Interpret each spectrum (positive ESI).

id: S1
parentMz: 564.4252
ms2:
  - [547.404, 100, "C30H59O6S+ (loss of NH3)"]
  - [564.430, 87, "C30H62NO6S+ precursor"]
  - [120.995, 38, "C3H5O3S+"]
  - [193.016, 31, "C6H9O5S+"]
  - [289.183, 29, "C15H29O3S+"]
  - [379.211, 19]
  - [361.206, 19]
  - [211.027, 9, "C6H11O6S+"]
  - [133.085, 5]
  - [102.986, 5]
  - [379.226, 3]
  - [85.105, 2]
  - [175.010, 2]
Assignment: [M+NH4]+ of C30H58O6S; a weak lead is Propanoic acid, 3,3'-sulfonylbis-, didodecyl ester, CCCCCCCCCCCCOC(=O)CCS(=O)(=O)CCC(=O)OCCCCCCCCCCCC or something close to it. Elutes at 5.9 min.
Ranked candidates for C30H58O6S [M+NH4]+: Propanoic acid, 3,3'-sulfonylbis-, didodecyl ester, CCCCCCCCCCCCOC(=O)CCS(=O)(=O)CCC(=O)OCCCCCCCCCCCC, p=61%; something else, p=39%

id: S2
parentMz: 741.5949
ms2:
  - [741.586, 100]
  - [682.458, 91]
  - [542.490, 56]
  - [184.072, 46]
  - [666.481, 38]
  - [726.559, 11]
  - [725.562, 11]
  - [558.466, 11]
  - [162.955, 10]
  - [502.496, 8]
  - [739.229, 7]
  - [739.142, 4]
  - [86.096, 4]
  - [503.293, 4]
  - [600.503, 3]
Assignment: Ion formula probably C42H82N2O6P+. Elutes at 5.9 min.

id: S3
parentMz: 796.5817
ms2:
  - [796.586, 100, "C45H83NO8P+ precursor"]
  - [184.073, 21, "C5H15NO4P+"]
  - [737.451, 9]
  - [198.088, 5, "C6H17NO4P+"]
  - [162.955, 1]
  - [185.076, 1]
  - [579.542, 1]
Assignment: Ion formula probably C45H83NO8P+. Elutes at 6.3 min.

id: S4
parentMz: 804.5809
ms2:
  - [804.580, 100, "C43H83NO10P+ precursor"]
  - [184.073, 80, "C5H15NO4P+"]
  - [651.535, 16]
  - [185.076, 12]
  - [786.645, 8]
  - [526.318, 5]
  - [688.256, 3]
  - [621.485, 3]
  - [504.348, 3]
  - [449.264, 2]
  - [676.949, 2]
  - [624.573, 2]
  - [125.000, 2]
  - [131.083, 2]
Assignment: Ion formula probably C43H83NO10P+. Elutes at 6.9 min.

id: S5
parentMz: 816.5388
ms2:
  - [184.073, 100, "C5H15NO4P+"]
  - [811.603, 45]
  - [185.076, 42]
  - [757.520, 32]
  - [633.536, 22, "C40H74O3P+"]
  - [124.999, 12, "C2H6O4P+"]
  - [627.530, 11]
  - [186.079, 10]
  - [525.369, 5, "C30H54O5P+"]
  - [813.973, 4]
  - [631.560, 4]
  - [532.334, 4]
  - [166.065, 4]
  - [813.934, 3]
  - [187.080, 3]
  - [524.366, 3]
  - [214.085, 3]
  - [506.364, 2]
  - [146.983, 2]
Assignment: C43H79NO11P+; most likely C43H78NO11P as [M+H]+. No structure assigned. Class: Glycerophospholipids. Elutes at 6.9 min.

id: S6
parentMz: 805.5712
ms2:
  - [805.576, 100, "C42H82N2O10P+ precursor"]
  - [502.331, 14, "C26H49NO6P+"]
  - [506.362, 11, "C26H53NO6P+"]
  - [184.073, 6, "C5H15NO4P+"]
  - [663.441, 6]
  - [603.537, 5]
  - [663.945, 2]
  - [765.474, 2]
  - [503.335, 2]
  - [507.367, 2]
  - [665.454, 1]
  - [185.077, 1]
  - [664.268, 1]
  - [622.553, 1, "C35H77NO5P+"]
  - [504.316, 1]
  - [802.988, 1]
  - [718.574, 1, "C40H81NO7P+ (loss of C2HNO3)"]
  - [521.303, 1]
  - [761.445, 1]
  - [506.293, 1]
  - [665.961, 1]
  - [803.083, 1]
  - [502.260, 1]
  - [604.536, 1]
  - [443.261, 1]
  - [746.482, 1]
Assignment: Ion formula probably C42H82N2O10P+. Another ion of the same compound would help confirm this. Elutes at 7.0 min.

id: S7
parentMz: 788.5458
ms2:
  - [184.073, 100, "C5H15NO4P+"]
  - [185.075, 55]
  - [186.077, 29]
  - [786.067, 9]
  - [124.999, 5, "C2H6O4P+"]
  - [86.097, 2]
Assignment: Likely the lipid PS 36:2 (C42H78NO10P, [M+H]+). Elutes at 7.0 min.

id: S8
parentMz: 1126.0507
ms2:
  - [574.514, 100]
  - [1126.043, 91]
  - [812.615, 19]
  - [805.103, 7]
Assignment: The ion is C70H138N2NaO6+. Another ion of the same compound would help confirm this. Some main peaks are unassigned, so the spectrum may be mixed. Elutes at 7.2 min.

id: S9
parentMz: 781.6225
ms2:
  - [781.620, 100, "C43H87N2NaO6P+ precursor"]
  - [722.547, 28, "C40H78NNaO6P+ (loss of C3H9N)"]
  - [598.554, 18]
  - [779.103, 1]
  - [184.073, 1]
Assignment: C43H87N2NaO6P+; most likely C43H87N2O6P as [M+Na]+. No structure assigned. Elutes at 7.2 min.

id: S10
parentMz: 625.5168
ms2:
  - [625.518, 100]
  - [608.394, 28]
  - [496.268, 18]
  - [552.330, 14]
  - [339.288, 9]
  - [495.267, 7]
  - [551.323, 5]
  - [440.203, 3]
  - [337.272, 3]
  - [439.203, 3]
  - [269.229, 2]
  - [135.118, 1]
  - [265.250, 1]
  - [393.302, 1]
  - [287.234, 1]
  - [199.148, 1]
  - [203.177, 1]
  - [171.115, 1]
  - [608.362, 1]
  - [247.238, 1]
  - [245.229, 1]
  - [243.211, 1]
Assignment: Ion formula probably C41H69O4+. Elutes at 7.6 min.

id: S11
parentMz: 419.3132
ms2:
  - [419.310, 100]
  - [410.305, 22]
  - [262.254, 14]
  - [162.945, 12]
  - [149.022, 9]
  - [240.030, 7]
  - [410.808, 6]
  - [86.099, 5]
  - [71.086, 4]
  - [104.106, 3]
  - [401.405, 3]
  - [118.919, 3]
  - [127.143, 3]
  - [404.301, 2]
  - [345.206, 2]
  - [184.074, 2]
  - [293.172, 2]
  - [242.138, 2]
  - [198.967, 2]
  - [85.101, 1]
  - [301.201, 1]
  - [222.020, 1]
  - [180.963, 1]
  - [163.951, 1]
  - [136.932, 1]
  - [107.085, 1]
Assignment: Small ions: 104.106 C5H14NO+, 85.101 C6H13+, 71.086 C5H11+. No formula scored well. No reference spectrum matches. Elutes at 7.7 min.

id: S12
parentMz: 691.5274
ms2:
  - [691.527, 100, "C43H72NaO5+ precursor"]
  - [413.266, 17]
  - [283.263, 6, "C18H35O2+"]
  - [301.139, 3, "C16H22NaO4+"]
  - [284.265, 2]
  - [312.292, 2]
  - [311.292, 1, "C20H39O2+"]
  - [269.244, 1]
  - [311.298, 1]
Assignment: Ion formula probably C43H72NaO5+. Elutes at 7.7 min.

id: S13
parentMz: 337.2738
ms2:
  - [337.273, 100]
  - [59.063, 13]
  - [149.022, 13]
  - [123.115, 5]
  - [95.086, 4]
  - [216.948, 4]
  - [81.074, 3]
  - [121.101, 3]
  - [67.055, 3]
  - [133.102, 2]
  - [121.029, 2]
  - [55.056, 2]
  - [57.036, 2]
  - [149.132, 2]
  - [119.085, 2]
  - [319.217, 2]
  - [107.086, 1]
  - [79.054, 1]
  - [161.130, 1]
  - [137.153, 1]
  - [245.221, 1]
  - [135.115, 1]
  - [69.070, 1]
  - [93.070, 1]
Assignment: Small ions: 149.132 C11H17+, 133.102 C10H13+, 121.101 C9H13+, 119.085 C9H11+, 107.086 C8H11+, 95.086 C7H11+, 79.054 C6H7+, 67.055 C5H7+. No formula scored well. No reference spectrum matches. Elutes at 8.2 min.

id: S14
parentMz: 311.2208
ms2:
  - [293.211, 100, "C18H29O3+ (loss of H2O)"]
  - [311.220, 11, "C18H31O4+ precursor"]
  - [275.201, 7, "C18H27O2+ (loss of 2 H2O)"]
  - [223.975, 3]
  - [208.930, 3]
Assignment: Ion formula probably C18H31O4+. This scan alone may not settle the call. Elutes at 8.8 min.
Ranked candidates for C18H30O4 [M+H]+: Plymuthipyranone B, CCCCCCCCCC1CC(=O)C(=C(O)CCC)C(=O)O1, p=10%; something else, p=90%

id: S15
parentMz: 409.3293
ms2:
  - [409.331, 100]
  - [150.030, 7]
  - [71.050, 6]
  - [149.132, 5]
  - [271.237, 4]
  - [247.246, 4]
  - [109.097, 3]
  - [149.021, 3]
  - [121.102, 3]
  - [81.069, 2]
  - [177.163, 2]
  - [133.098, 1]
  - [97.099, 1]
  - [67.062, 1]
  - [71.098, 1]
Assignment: Small ions: 121.102 C9H13+, 71.050 C4H7O+. Formula candidates: C23H46NaO4+ (70% of fragment height). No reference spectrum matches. Elutes at 8.9 min.

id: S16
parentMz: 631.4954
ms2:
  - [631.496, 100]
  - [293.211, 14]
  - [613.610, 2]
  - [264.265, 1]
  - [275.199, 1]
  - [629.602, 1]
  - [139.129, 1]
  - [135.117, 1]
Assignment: Formula candidates: C39H67O6+ (58% of fragment height). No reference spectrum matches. Elutes at 9.0 min.

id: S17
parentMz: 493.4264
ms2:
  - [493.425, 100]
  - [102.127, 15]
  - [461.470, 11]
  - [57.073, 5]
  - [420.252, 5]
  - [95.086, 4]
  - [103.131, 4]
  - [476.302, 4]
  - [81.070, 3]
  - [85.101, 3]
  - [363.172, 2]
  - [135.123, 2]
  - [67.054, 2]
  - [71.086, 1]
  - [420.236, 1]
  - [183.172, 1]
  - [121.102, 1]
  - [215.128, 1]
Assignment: Small ions: 102.127 C6H16N+, 95.086 C7H11+, 85.101 C6H13+, 81.070 C6H9+, 71.086 C5H11+, 67.054 C5H7+. No formula scored well. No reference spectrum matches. Elutes at 9.2 min.

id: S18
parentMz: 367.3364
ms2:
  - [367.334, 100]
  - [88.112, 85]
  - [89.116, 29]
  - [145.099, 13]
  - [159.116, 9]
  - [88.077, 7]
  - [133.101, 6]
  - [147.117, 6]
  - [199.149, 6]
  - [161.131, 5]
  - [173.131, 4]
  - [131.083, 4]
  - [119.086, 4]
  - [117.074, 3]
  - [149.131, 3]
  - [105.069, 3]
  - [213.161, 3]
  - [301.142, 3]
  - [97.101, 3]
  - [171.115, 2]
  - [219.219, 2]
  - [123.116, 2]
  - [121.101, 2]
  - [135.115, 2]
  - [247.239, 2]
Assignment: Small ions: 147.117 C11H15+, 133.101 C10H13+, 88.112 C5H14N+, 88.077 C4H10NO+. No formula scored well. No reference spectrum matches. Elutes at 9.5 min.

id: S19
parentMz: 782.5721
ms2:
  - [782.571, 100, "C44H81NO8P+ precursor"]
  - [184.073, 19, "C5H15NO4P+"]
  - [723.494, 4, "C41H72O8P+ (loss of C3H9N)"]
  - [599.499, 3]
  - [467.412, 2]
  - [519.441, 2, "C33H59O4+"]
  - [547.473, 2, "C35H63O4+"]
  - [491.407, 1, "C31H55O4+"]
  - [575.502, 1, "C37H67O4+"]
  - [780.030, 1]
  - [465.399, 1]
  - [493.424, 1]
  - [577.518, 1]
Assignment: Ion formula probably C44H81NO8P+. Class: Glycerophospholipids. Elutes at 9.5 min.

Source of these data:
Preparation in this study: Serum lipid extraction.
Sample metadata: method: LC-QTOF positive mode; run type: pooled QC
Data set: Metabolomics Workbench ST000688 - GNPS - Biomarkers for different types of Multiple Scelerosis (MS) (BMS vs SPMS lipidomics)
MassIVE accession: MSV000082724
